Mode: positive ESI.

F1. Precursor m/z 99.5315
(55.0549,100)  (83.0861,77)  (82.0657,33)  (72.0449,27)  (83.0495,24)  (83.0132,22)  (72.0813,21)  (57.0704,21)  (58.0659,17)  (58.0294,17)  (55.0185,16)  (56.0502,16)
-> Unassigned. Retention 8.5 min.

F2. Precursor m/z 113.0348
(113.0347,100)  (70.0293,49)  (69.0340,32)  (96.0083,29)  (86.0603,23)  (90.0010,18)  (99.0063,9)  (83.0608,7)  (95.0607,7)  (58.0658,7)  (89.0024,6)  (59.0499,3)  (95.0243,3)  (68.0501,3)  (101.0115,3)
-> [M+H]+ of C4H4N2O2; best candidate, uncertain: Uracil, O=c1cc[nH]c(=O)[nH]1. Retention 8.5 min.

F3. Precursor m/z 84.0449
(84.0448,100) [C4H6NO+ (precursor)]  (56.0501,22) [C3H6N+ (loss of CO)]  (66.0548,1)
-> The ion is C4H6NO+. This scan alone may not settle the call. Retention 8.5 min.

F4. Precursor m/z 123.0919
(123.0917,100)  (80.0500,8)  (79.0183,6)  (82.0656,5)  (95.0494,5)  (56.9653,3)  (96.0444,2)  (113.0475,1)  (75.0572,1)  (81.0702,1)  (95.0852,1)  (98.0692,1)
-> The ion is C7H11N2+. This scan alone may not settle the call. Retention 8.4 min.

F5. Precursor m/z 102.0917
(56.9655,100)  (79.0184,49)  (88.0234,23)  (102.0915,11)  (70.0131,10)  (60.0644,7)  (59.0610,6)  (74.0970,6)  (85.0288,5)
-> Ion formula probably C5H12NO+. Possibly formed in the source. Some main peaks are unassigned, so the spectrum may be mixed. Retention 8.5 min.

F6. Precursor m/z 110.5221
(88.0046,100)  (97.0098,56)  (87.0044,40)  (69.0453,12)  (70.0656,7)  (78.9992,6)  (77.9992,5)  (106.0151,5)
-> No annotation. Retention 8.5 min.

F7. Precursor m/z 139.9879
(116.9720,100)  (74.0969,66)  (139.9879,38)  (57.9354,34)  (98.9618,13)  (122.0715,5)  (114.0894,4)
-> Reads as inorganic or metal-containing ion. This scan alone may not settle the call. Retention 8.6 min.

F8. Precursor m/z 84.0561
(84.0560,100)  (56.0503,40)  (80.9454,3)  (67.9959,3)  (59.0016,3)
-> Likely formula C3H5N3 ([M+H]+, ion C3H6N3+). Retention 8.5 min.

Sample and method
MS platform: Q Exactive Plus
Method: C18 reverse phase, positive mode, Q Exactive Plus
State: OK
Extract: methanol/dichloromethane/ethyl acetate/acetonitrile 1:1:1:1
Material: backyard soil
Setting: city: Norman
Data set: Universtiy of Oklahoma USA soils 2019
Accession: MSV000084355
